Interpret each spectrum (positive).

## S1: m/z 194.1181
194.1181;100 [C11H16NO2+ precursor]|176.1073;8 [C11H14NO+ (loss of H2O)]|172.9779;7|170.9731;9|153.9488;7|149.9619;6|148.1122;15 [C10H14N+ (loss of CH2O2)]|137.0964;8 [C9H13O+ (loss of C2H3NO)]|135.1171;16 [C10H15+ (loss of CHNO2)]|135.0444;54 [C8H7O2+ (loss of C3H9N)]|131.9745;11|131.9512;6|130.0172;9|121.1014;7 [C9H13+ (loss of C2H3NO2)]|113.9639;22|109.9588;35|108.9613;7|107.0856;7 [C8H11+ (loss of C3H5NO2)]|99.0442;7 [C5H7O2+ (loss of C6H9N)]|93.0700;9 [C7H9+]|89.0598;24|58.0656;17 [C3H8N+]
Interpretation: Best ion formula, uncertain: C11H16NO2+. RT = 228 s.
Candidates, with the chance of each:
- 0.24 (4-carboxyphenyl)methyl-trimethylazanium, C[N+](C)(C)Cc1ccc(C(=O)O)cc1 as [M]+
- 0.08 1,3-Benzodioxolylbutanamine, CCC(N)Cc1ccc2c(c1)OCO2 as [M+H]+
- 0.68 not listed

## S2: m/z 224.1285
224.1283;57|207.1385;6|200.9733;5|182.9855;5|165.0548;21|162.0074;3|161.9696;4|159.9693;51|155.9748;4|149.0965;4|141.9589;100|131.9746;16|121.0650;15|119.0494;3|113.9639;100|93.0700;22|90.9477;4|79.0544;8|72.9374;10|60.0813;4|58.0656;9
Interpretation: The ion is C12H18NO3+. A better scan would help confirm this. Some main peaks are unassigned, so the spectrum may be mixed. RT = 222 s

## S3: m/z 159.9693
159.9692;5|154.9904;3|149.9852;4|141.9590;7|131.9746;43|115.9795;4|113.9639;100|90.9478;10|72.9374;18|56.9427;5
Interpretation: Reads as inorganic or metal-containing ion. RT = 238 s

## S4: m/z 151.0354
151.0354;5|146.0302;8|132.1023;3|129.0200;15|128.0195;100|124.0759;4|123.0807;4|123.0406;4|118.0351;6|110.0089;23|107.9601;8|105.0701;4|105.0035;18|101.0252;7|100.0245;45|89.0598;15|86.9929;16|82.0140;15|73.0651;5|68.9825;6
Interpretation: Likely magnesium adduct ion: MgC5H7N2O2+. RT = 239 s

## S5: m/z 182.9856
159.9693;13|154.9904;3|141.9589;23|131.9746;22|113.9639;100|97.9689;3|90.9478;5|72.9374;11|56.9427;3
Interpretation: Reads as inorganic or metal-containing ion. RT = 219 s

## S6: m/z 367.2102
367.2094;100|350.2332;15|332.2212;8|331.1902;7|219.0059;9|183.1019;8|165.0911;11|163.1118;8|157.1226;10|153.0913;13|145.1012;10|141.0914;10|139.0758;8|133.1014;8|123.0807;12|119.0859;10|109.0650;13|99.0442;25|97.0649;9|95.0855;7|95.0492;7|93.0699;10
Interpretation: Precursor loses 2 H2O to 331.1902. Small ions: 163.1118 C11H15O+, 157.1226 C9H17O2+, 145.1012 C11H13+, 141.0914 C8H13O2+, 139.0758 C8H11O2+, 133.1014 C10H13+, 123.0807 C8H11O+, 119.0859 C9H11+, 109.0650 C7H9O+, 99.0442 C5H7O2+, 97.0649 C6H9O+, 95.0855 C7H11+, 95.0492 C6H7O+, 93.0699 C7H9+. RT = 216 s

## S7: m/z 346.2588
313.1649;32|311.2219;62 [C18H31O4+ (loss of H2O + NH3)]|293.2114;62 [C18H29O3+ (loss of 2 H2O + NH3)]|275.2007;62 [C18H27O2+ (loss of H9NO3)]|222.1127;100|211.1696;74 [C13H23O2+]|204.1020;29|193.1592;49|157.0860;25 [C8H13O3+]|155.1069;29 [C9H15O2+]|127.1121;33 [C8H15O+]|126.0918;24|125.0964;47 [C8H13O+]|125.0600;28 [C7H9O2+]|123.0806;31 [C8H11O+]|107.0857;38 [C8H11+]|105.0700;23 [C8H9+]|99.0442;24 [C5H7O2+]|97.0650;26 [C6H9O+]|83.0856;25 [C6H11+]|59.0496;24 [C3H7O+]|55.0547;23 [C4H7+]
Interpretation: The ion is C18H36NO5+. RT = 211 s

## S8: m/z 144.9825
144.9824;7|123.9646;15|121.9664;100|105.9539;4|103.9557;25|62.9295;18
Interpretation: Reads as inorganic or metal-containing ion. RT = 219 s

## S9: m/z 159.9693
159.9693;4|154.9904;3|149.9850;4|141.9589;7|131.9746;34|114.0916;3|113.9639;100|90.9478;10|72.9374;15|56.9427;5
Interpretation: Reads as inorganic or metal-containing ion. RT = 222 s

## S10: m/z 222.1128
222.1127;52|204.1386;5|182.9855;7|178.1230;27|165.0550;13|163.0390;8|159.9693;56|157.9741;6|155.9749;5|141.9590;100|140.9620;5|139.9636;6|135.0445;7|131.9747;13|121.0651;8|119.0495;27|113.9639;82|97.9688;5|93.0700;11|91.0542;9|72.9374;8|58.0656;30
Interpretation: Best ion formula, uncertain: C12H16NO3+. Some main peaks are unassigned, so the spectrum may be mixed. RT = 212 s

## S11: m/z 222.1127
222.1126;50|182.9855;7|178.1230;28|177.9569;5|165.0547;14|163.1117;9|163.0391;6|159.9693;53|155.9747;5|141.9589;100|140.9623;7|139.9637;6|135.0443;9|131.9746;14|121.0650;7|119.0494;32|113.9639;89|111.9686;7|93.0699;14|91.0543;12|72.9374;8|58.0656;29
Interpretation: Best ion formula, uncertain: C12H16NO3+. Some main peaks are unassigned, so the spectrum may be mixed. RT = 223 s

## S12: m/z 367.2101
367.2095;41 [C18H32NaO6+ precursor]|349.1991;4|225.1597;4|220.9341;3|139.0759;4|133.1015;4|125.0964;4 [C8H13O+]|123.0807;8 [C8H11O+]|116.0709;5|109.1016;3|109.0651;5 [C7H9O+]|101.0599;100 [C5H9O2+]|99.0443;4|95.0493;4 [C6H7O+]|91.8926;4|91.8899;4|90.9767;7|83.0493;4 [C5H7O+]|81.0700;3|59.0497;7 [C3H7O+]
Interpretation: Best ion formula, uncertain: C18H32NaO6+. RT = 227 s

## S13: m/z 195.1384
195.1384;32 [C12H19O2+ precursor]|172.9779;28|159.1170;21 [C12H15+ (loss of 2 H2O)]|155.9744;21|153.9489;24|149.9617;28|137.0966;26 [C9H13O+ (loss of C3H6O)]|135.1171;46 [C10H15+ (loss of C2H4O2)]|135.0442;33|133.1014;24 [C10H13+ (loss of C2H6O2)]|131.9747;38|131.9513;23|126.9724;23|125.9645;22|113.9639;100|109.9589;67|107.0856;19 [C8H11+ (loss of C4H8O2)]|93.0699;41 [C7H9+]|89.0598;78|81.0701;50 [C6H9+]|73.0287;30 [C3H5O2+]|67.0547;20 [C5H7+]
Interpretation: The ion is C12H19O2+. A better scan would help confirm this. RT = 233 s

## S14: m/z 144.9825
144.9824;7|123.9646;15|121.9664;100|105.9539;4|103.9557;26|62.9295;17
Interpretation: Reads as inorganic or metal-containing ion. RT = 230 s

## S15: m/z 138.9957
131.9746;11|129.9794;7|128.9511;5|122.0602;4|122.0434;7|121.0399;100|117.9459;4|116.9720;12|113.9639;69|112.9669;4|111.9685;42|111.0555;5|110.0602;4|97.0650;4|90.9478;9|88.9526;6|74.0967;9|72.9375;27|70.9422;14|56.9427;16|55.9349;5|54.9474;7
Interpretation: Reads as inorganic or metal-containing ion. RT = 229 s

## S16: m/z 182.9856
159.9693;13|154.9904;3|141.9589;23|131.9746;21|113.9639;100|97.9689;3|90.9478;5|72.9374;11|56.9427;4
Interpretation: Reads as inorganic or metal-containing ion. RT = 230 s

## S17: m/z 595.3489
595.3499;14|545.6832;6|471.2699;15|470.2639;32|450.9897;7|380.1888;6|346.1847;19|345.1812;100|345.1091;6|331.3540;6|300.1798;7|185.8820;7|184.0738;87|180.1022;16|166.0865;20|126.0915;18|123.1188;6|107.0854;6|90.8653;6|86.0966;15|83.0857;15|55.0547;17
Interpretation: Small ions: 126.0915 C7H12NO+, 107.0854 C8H11+, 86.0966 C5H12N+, 83.0857 C6H11+, 55.0547 C4H7+. RT = 217 s

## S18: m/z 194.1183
194.1181;100 [C11H16NO2+ precursor]|172.9779;7|170.9733;6|153.9487;8|149.9617;7|149.0965;5 [C10H13O+ (loss of CH3NO)]|136.0478;5|135.1172;17 [C10H15+ (loss of CHNO2)]|135.0444;57 [C8H7O2+ (loss of C3H9N)]|131.9747;10|131.9512;7|130.0171;9|121.0560;6|120.0528;76|119.0494;37 [C8H7O+ (loss of C3H9NO)]|113.9640;18|109.9588;32|108.9611;5|93.0700;8 [C7H9+]|89.0598;25|73.0287;7 [C3H5O2+]|58.0656;17 [C3H8N+]
Interpretation: Likely formula C11H15NO2 ([M+H]+, ion C11H16NO2+). A better scan would help confirm this. RT = 240 s

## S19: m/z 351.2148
351.2146;100 [C18H32NaO5+ precursor]|334.2745;6|333.2044;7 [C18H30NaO4+ (loss of H2O)]|317.2121;4|317.1959;15|305.1273;5|287.1165;6|217.1074;11 [C10H17O5+]|209.1170;3 [C12H17O3+]|183.1020;4 [C10H15O3+]|173.0810;22 [C8H13O4+]|163.1333;5 [C8H19O3+]|155.0706;25 [C8H11O3+]|145.1226;5 [C8H17O2+]|135.0807;4 [C9H11O+]|123.0807;5 [C8H11O+]|121.1014;3 [C9H13+]|111.0442;4 [C6H7O2+]|99.0441;4 [C5H7O2+]|95.0857;4 [C7H11+]|90.9767;3|89.0598;9
Interpretation: Best ion formula, uncertain: C18H32NaO5+. The call may need more than this one scan. RT = 237 s

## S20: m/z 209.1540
209.1541;100 [C13H21O2+ precursor]|192.1022;6|168.0771;11|153.0913;11 [C9H13O2+ (loss of C4H8)]|151.1121;14 [C10H15O+ (loss of C3H6O)]|151.0756;8 [C9H11O2+ (loss of C4H10)]|149.0601;47|147.1171;7 [C11H15+ (loss of C2H6O2)]|135.1171;7 [C10H15+ (loss of C3H6O2)]|133.1015;11 [C10H13+ (loss of C3H8O2)]|125.0964;21 [C8H13O+ (loss of C5H8O)]|123.0807;8 [C8H11O+ (loss of C5H10O)]|121.1014;7 [C9H13+ (loss of C4H8O2)]|109.1014;9 [C8H13+]|107.0858;10 [C8H11+]|105.0337;27 [C7H5O+]|99.0441;8 [C5H7O2+]|95.0856;6 [C7H11+]|93.0700;8 [C7H9+]|84.9598;8|81.0701;8 [C6H9+]|71.0496;8 [C4H7O+]
Interpretation: Likely formula C13H20O2 ([M+H]+, ion C13H21O2+). RT = 225 s

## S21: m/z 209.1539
209.1542;8 [C13H21O2+ precursor]|168.0771;10|153.0914;8 [C9H13O2+ (loss of C4H8)]|151.1119;15 [C10H15O+ (loss of C3H6O)]|149.0600;100|147.1172;8 [C11H15+ (loss of C2H6O2)]|135.1172;9 [C10H15+ (loss of C3H6O2)]|133.1015;18 [C10H13+ (loss of C3H8O2)]|123.0807;8 [C8H11O+ (loss of C5H10O)]|121.1016;8 [C9H13+ (loss of C4H8O2)]|119.0858;8 [C9H11+ (loss of C4H10O2)]|109.1014;13 [C8H13+]|109.0648;9 [C7H9O+]|107.0857;11 [C8H11+]|105.0701;8 [C8H9+]|105.0337;49 [C7H5O+]|99.0440;11 [C5H7O2+]|95.0856;11 [C7H11+]|93.0700;7 [C7H9+]|84.9598;8|81.0701;10 [C6H9+]|71.0495;9 [C4H7O+]
Interpretation: Likely formula C13H20O2 ([M+H]+, ion C13H21O2+). RT = 212 s.
Candidates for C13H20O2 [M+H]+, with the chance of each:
- 0.12 CC(=O)C=CC12OC1(C)CCCC2(C)C
- 0.06 CC1=CC(=O)CC(C)(C)C1C=CC(C)O
- 0.82 not listed

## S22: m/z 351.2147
351.2145;100 [C18H32NaO5+ precursor]|333.2047;5 [C18H30NaO4+ (loss of H2O)]|307.2019;3|293.1748;4|217.0812;7|209.1176;3 [C12H17O3+]|183.1019;5 [C10H15O3+]|182.1179;4|165.0910;3 [C10H13O2+]|149.0963;3 [C10H13O+]|135.0806;3 [C9H11O+]|125.0965;4 [C8H13O+]|123.0807;4 [C8H11O+]|119.0858;3 [C9H11+]|109.0650;3 [C7H9O+]|107.0856;3 [C8H11+]|99.0441;6 [C5H7O2+]|97.0649;6 [C6H9O+]|95.0857;4 [C7H11+]|95.0492;3 [C6H7O+]|93.0700;6 [C7H9+]|85.0650;3 [C5H9O+]
Interpretation: Likely formula C18H32O5 ([M+Na]+, ion C18H32NaO5+). Another ion of the same compound would help confirm this. RT = 220 s

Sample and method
Sample origin: Homo sapiens
MS platform: Q Exactive
Study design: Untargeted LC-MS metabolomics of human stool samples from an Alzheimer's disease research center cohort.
Sample metadata: material: stool
Title: U19 Stanford ADRC Samples
